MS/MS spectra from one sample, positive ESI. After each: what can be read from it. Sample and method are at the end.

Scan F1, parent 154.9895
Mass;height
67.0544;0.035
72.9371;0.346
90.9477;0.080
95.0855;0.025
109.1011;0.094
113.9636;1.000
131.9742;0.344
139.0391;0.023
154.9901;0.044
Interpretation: Likely inorganic or metal-containing ion. RT = 4.1 min

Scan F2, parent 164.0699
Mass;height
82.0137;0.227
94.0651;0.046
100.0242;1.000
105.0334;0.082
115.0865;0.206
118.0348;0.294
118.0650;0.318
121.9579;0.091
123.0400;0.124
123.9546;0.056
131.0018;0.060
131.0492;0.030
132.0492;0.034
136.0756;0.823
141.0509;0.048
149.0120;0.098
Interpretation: Composition C9H10NO2+; not identified further. A better scan would help confirm this. Some main peaks are unassigned, so the spectrum may be mixed. RT = 4.2 min

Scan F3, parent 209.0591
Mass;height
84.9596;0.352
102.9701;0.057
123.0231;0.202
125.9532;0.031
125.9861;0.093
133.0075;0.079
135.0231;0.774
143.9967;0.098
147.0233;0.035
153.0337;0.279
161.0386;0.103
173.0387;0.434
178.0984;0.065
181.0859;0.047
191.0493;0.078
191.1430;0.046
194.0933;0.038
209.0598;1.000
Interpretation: Precursor loses H2O to 191.0493, 2 H2O to 173.0387. Formula: undetermined. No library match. RT = 4.2 min

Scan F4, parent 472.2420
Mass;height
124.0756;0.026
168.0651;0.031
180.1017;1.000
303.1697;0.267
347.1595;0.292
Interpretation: Formula candidates: C25H34N3O6+ (score 0.63, explains 100%). If right, neutral C25H33N3O6, [M+H]+. If C25H34N3O6+: fragments: 347.1595 C18H23N2O5+, 303.1697 C17H23N2O3+, 180.1017 C10H14NO2+. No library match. RT = 4.2 min

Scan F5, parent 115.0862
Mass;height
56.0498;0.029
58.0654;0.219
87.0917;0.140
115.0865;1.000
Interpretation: Tentatively 1,3-Dimethyl-2-imidazolidinone, CN1CCN(C)C1=O (C5H10N2O, [M+H]+). RT = 4.2 min.
Fragment ions: 56.0498 = C3H6N+ loss of C2H5NO | 58.0654 = C3H8N+ loss of C2H3NO | 87.0917 = C4H11N2+ loss of CO | 115.0865 = precursor
Candidates for C5H10N2O [M+H]+, with the chance of each: 1,3-Dimethyl-2-imidazolidinone, CN1CCN(C)C1=O (0.68) | 1-methylpiperazin-2-one, CN1CCNCC1=O (0.07) | something else (0.25)

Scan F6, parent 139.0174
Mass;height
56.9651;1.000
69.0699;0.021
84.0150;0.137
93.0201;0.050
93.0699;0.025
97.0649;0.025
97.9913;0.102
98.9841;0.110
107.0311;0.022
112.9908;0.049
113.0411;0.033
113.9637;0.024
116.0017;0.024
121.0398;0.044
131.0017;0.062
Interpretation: Probably not a sample metabolite as such: calcium adduct ion, CaC4H7N2O+. RT = 4.3 min

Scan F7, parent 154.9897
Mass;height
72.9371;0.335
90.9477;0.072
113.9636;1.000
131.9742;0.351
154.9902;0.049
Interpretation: Likely inorganic or metal-containing ion. RT = 4.3 min

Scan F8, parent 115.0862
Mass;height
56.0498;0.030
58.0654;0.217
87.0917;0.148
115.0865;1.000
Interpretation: Tentatively 1,3-Dimethyl-2-imidazolidinone, CN1CCN(C)C1=O (C5H10N2O, [M+H]+). RT = 4.3 min.
Fragment ions: 56.0498 = C3H6N+ loss of C2H5NO | 58.0654 = C3H8N+ loss of C2H3NO | 87.0917 = C4H11N2+ loss of CO | 115.0865 = precursor
Candidates for C5H10N2O [M+H]+, with the chance of each: 1,3-Dimethyl-2-imidazolidinone, CN1CCN(C)C1=O (0.68) | 1-methylpiperazin-2-one, CN1CCNCC1=O (0.07) | something else (0.25)

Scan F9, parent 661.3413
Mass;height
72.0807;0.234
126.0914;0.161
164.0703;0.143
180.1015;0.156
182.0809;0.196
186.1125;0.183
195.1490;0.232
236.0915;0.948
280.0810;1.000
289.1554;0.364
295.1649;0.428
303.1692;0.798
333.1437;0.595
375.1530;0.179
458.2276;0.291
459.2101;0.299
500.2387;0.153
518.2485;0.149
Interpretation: Best ion formula, uncertain: C33H49N4O10+. This ion alone may not settle the call. RT = 4.3 min.
Fragment ions: 72.0807 = C4H10N+ | 126.0914 = C7H12NO+ | 164.0703 = C9H10NO2+ | 180.1015 = C10H14NO2+ | 182.0809 = C9H12NO3+ | 186.1125 = C9H16NO3+ | 195.1490 = C11H19N2O+ | 236.0915 = C12H14NO4+ | 280.0810 = C13H14NO6+ | 289.1554 = C16H21N2O3+ | 295.1649 = C15H23N2O4+ | 303.1692 = C17H23N2O3+ | 333.1437 = C17H21N2O5+ | 375.1530 = C16H25NO9+• | 458.2276 = C24H32N3O6+ | 459.2101 = C21H33NO10+• | 500.2387 = C26H34N3O7+ | 518.2485 = C26H36N3O8+

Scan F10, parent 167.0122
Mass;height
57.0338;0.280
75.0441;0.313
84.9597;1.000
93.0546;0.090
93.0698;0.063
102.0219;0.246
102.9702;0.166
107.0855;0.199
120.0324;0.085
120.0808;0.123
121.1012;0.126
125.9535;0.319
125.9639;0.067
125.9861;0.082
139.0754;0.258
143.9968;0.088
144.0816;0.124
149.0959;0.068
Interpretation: Probably not a sample metabolite as such: calcium adduct ion, CaC5H7N2O2+. A better scan would help confirm this. RT = 4.3 min

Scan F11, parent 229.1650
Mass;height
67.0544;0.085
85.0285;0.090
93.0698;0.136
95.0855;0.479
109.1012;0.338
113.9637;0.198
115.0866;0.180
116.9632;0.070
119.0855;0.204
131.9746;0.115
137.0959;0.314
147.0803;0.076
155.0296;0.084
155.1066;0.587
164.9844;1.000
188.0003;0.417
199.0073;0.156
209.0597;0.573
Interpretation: Composition C10H21N4O2+; not identified further. A better scan would help confirm this. RT = 4.4 min

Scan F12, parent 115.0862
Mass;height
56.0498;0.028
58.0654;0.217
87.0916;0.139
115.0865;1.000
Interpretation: Tentatively 1,3-Dimethyl-2-imidazolidinone, CN1CCN(C)C1=O (C5H10N2O, [M+H]+). RT = 4.4 min.
Fragment ions: 56.0498 = C3H6N+ loss of C2H5NO | 58.0654 = C3H8N+ loss of C2H3NO | 87.0916 = C4H11N2+ loss of CO | 115.0865 = precursor
Candidates for C5H10N2O [M+H]+, with the chance of each: 1,3-Dimethyl-2-imidazolidinone, CN1CCN(C)C1=O (0.68) | 1-methylpiperazin-2-one, CN1CCNCC1=O (0.07) | something else (0.25)

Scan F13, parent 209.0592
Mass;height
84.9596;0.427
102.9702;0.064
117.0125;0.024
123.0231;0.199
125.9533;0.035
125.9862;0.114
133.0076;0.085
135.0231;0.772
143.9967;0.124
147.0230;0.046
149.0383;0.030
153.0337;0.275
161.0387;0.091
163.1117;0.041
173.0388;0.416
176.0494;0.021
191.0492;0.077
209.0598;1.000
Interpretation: Probably not a sample metabolite as such: calcium adduct ion, CaC8H13N2O2+. A better scan would help confirm this. RT = 4.4 min

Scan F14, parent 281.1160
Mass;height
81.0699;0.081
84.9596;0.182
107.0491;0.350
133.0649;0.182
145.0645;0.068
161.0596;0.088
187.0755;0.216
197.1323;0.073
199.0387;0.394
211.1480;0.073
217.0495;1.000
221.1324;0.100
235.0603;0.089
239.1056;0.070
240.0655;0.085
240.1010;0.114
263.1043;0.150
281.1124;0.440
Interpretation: Composition C18H17O3+; not identified further. RT = 4.4 min

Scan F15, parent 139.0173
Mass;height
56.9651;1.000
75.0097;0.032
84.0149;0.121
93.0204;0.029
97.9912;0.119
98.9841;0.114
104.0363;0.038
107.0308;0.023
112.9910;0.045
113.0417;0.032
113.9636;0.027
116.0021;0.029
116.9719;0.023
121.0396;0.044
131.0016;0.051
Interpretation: Probably not a sample metabolite as such: calcium adduct ion, CaC4H7N2O+. RT = 4.4 min

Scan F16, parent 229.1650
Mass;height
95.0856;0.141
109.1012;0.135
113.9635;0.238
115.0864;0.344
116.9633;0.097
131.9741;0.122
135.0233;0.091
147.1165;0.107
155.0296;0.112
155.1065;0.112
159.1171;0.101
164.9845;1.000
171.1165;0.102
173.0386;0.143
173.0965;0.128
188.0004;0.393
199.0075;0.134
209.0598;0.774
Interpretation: Composition C10H21N4O2+; not identified further. A better scan would help confirm this. Some main peaks are unassigned, so the spectrum may be mixed. RT = 4.5 min

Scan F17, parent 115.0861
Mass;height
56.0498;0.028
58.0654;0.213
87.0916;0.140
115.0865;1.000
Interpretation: Tentatively 1,3-Dimethyl-2-imidazolidinone, CN1CCN(C)C1=O (C5H10N2O, [M+H]+). RT = 4.5 min.
Fragment ions: 56.0498 = C3H6N+ loss of C2H5NO | 58.0654 = C3H8N+ loss of C2H3NO | 87.0916 = C4H11N2+ loss of CO | 115.0865 = precursor
Candidates for C5H10N2O [M+H]+, with the chance of each: 1,3-Dimethyl-2-imidazolidinone, CN1CCN(C)C1=O (0.68) | 1-methylpiperazin-2-one, CN1CCNCC1=O (0.07) | something else (0.25)

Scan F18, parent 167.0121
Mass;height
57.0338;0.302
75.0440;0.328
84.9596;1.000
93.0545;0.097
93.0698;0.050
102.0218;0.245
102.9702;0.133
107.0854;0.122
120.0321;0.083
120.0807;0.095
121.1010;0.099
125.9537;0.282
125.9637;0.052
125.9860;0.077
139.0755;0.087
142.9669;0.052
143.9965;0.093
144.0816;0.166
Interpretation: Likely inorganic or metal-containing ion. A better scan would help confirm this. RT = 4.5 min

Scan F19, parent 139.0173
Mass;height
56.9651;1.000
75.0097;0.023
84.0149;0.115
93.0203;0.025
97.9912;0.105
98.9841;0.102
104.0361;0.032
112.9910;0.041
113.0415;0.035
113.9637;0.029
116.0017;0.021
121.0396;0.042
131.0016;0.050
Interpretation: Probably not a sample metabolite as such: calcium adduct ion, CaC4H7N2O+. RT = 4.5 min

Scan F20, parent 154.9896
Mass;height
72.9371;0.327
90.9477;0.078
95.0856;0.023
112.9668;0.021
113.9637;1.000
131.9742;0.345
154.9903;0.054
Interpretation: Likely inorganic or metal-containing ion. RT = 4.5 min

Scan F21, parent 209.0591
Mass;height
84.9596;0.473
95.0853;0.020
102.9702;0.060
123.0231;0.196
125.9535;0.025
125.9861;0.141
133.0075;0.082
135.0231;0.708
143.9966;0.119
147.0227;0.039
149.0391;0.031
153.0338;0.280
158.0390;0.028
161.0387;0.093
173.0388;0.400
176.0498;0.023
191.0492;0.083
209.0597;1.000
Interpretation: Probably not a sample metabolite as such: calcium adduct ion, CaC8H13N2O2+. A better scan would help confirm this. RT = 4.5 min

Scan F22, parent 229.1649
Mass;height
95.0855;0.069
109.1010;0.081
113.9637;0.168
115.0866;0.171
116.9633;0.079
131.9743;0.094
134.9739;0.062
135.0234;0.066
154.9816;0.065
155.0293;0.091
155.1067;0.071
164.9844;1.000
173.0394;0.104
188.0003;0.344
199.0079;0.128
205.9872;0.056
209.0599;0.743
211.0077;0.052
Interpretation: Composition C10H21N4O2+; not identified further. A better scan would help confirm this. Some main peaks are unassigned, so the spectrum may be mixed. RT = 4.6 min

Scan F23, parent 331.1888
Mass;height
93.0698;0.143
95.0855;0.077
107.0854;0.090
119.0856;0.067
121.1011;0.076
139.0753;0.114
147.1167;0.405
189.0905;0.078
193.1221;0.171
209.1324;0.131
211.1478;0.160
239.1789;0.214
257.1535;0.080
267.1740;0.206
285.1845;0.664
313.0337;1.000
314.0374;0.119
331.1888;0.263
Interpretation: C20H27O4+; most likely C20H26O4 as [M+H]+. No structure assigned. RT = 4.6 min.
Fragment ions: 93.0698 = C7H9+ | 95.0855 = C7H11+ | 107.0854 = C8H11+ | 119.0856 = C9H11+ | 121.1011 = C9H13+ | 139.0753 = C8H11O2+ | 147.1167 = C11H15+ | 189.0905 = C12H13O2+ | 193.1221 = C12H17O2+ | 209.1324 = C16H17+ | 211.1478 = C16H19+ | 239.1789 = C18H23+ loss of C2H4O4 | 257.1535 = C17H21O2+ loss of C3H6O2 | 267.1740 = C19H23O+ loss of CH2O2 + H2O | 285.1845 = C19H25O2+ loss of CH2O2 | 331.1888 = precursor

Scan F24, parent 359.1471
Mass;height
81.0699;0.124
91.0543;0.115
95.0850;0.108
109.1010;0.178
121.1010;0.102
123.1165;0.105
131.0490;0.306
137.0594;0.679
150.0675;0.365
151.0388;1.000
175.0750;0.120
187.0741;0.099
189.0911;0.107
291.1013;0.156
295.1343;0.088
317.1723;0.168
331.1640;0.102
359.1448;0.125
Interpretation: Likely pinoresinol, COc1cc(C2OCC3C(c4ccc(O)c(OC)c4)OCC23)ccc1O or a close isomer (C20H22O6, [M+H]+). RT = 4.6 min.
Fragment ions: 81.0699 = C6H9+ | 91.0543 = C7H7+ | 95.0850 = C7H11+ | 109.1010 = C8H13+ | 121.1010 = C9H13+ | 123.1165 = C9H15+ | 131.0490 = C9H7O+ | 137.0594 = C8H9O2+ | 150.0675 = C9H10O2+• | 151.0388 = C8H7O3+ | 175.0750 = C11H11O2+ | 189.0911 = C12H13O2+ | 291.1013 = C19H15O3+ loss of CH8O3 | 359.1448 = precursor
Candidates for C20H22O6 [M+H]+, with the chance of each: pinoresinol, COc1cc(C2OCC3C(c4ccc(O)c(OC)c4)OCC23)ccc1O (0.48) | COc1cc(O)cc(C2OCC3C(c4ccc(O)c(OC)c4)OCC23)c1 (0.07) | C=CCC1(C(C)C(=O)c2ccc(O)c(OC)c2)CC(=O)C=C(OC)C1=O (0.05) | COc1cc(C2OCC3COCC32c2ccc(O)c(OC)c2)ccc1O (0.05) | something else (0.35)

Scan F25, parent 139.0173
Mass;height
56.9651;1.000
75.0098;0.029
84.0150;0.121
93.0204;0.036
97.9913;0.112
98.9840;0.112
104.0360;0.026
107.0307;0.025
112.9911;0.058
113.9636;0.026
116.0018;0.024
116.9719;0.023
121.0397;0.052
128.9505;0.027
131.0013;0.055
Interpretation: Probably not a sample metabolite as such: calcium adduct ion, CaC4H7N2O+. RT = 4.6 min

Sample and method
Sample origin: Mandrillus sphinx
Acquired on: Q Exactive
Material: feces
Method: LC-MS/MS, Q Exactive, DDA
Extract: 50% methanol
Title: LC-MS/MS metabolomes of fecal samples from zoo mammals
Tags: Feces
